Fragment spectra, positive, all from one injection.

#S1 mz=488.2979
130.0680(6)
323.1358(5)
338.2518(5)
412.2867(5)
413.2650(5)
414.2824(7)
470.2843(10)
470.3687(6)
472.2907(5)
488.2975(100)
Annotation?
Ion formula probably C26H43NNaO6+. A better scan would help confirm this. RT 306 s.

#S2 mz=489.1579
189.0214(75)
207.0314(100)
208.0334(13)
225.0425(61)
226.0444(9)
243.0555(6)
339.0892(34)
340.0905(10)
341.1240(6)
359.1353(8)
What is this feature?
Likely siloxane background ion. RT 263 s.

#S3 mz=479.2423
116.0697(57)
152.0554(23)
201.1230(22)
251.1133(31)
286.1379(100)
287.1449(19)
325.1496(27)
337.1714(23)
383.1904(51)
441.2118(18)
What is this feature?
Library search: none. Formula: undetermined. Small ions: 116.0697 C5H10NO2+. RT 195 s.

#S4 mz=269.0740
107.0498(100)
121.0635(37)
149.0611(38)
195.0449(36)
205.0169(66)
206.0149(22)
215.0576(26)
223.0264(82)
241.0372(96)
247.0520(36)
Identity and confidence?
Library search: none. Formula: undetermined. RT 204 s.

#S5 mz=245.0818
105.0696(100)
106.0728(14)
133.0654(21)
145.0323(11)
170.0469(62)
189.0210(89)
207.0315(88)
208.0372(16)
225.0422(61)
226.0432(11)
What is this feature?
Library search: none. Formula: undetermined. Neutral losses: C4H8 to 189.0210. Small ions: 105.0696 C8H9+. RT 263 s.

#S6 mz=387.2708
178.1177(24)
179.1168(11) = C10H15N2O+
196.1322(7) = C11H18NO2+
205.1302(100) = C10H18N2NaO+
206.1329(16)
234.8897(6)
240.0945(7)
249.0350(7)
327.2224(7)
359.1195(6)
Annotation?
Composition C20H36N4NaO2+; not identified further. A better scan would help confirm this. RT 238 s.

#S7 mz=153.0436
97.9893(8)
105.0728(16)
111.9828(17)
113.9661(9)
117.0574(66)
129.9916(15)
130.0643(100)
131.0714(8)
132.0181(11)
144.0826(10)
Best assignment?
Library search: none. Formula: undetermined. RT 273 s.

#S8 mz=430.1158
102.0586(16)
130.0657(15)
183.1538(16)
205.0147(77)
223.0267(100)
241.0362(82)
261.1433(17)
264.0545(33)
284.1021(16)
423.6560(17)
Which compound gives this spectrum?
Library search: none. Formula: undetermined. Small ions: 130.0657 C9H8N+. RT 201 s.

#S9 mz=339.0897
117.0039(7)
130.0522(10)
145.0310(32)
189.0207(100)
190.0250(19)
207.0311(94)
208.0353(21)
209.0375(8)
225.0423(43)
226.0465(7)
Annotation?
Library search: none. Formula: undetermined. RT 263 s.

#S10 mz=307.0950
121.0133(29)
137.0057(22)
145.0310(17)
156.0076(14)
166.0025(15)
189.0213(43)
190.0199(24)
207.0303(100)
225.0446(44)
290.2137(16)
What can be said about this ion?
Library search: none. Formula: undetermined. RT 265 s.

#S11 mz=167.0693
103.0087(6)
103.0520(11)
107.0496(100) = C7H7O+ (loss of C2H4O2)
108.0528(18)
109.0733(5)
120.0008(7)
121.0308(6)
124.0865(6)
140.0532(5)
151.0007(5)
Which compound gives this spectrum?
Ion C9H11O3+, likely [M+H]+ of C9H10O3; structure open. A better scan would help confirm this. RT 201 s.
Possible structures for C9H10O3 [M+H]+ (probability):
  3-(4-hydroxyphenyl)propionic acid, O=C(O)CCc1ccc(O)cc1: 0.35
  other: 0.65

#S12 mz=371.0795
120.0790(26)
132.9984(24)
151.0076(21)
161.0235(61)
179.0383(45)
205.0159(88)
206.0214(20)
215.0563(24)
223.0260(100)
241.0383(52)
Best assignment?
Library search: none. Formula candidates: C11H16N4NaO9+ (score 0.08, explains 84%). RT 203 s.

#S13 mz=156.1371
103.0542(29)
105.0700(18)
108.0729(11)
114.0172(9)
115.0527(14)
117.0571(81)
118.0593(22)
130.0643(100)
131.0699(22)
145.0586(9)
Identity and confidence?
Ion formula probably C9H18NO+. Some main peaks are unassigned, so the spectrum may be mixed. RT 272 s.

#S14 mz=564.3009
120.0807(43) = C8H10N+
143.1162(38)
171.1143(21)
245.1852(12) = C12H25N2O3+
263.1011(21) = C13H15N2O4+
320.1232(100) = C15H18N3O5+
321.1242(16)
322.1404(16)
387.2036(25)
405.2162(22) = C25H29N2O3+
What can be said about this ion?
Ion formula probably C27H42N5O8+. RT 251 s.

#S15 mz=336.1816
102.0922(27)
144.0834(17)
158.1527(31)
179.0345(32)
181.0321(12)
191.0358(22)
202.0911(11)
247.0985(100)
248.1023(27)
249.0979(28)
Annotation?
[M+H]+ of C18H26ClN3O; best candidate, uncertain: Hydroxychloroquine, CCN(CCO)CCCC(C)Nc1ccnc2cc(Cl)ccc12. RT 193 s.

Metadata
Species: Homo sapiens
Instrument: maXis
Treatment: culture in medium at set pH
Dose: pH 8.5
Clinical group: cystic fibrosis
Material: cystic fibrosis sputum
Study: WinCF pH Experiment Dec 2015
MassIVE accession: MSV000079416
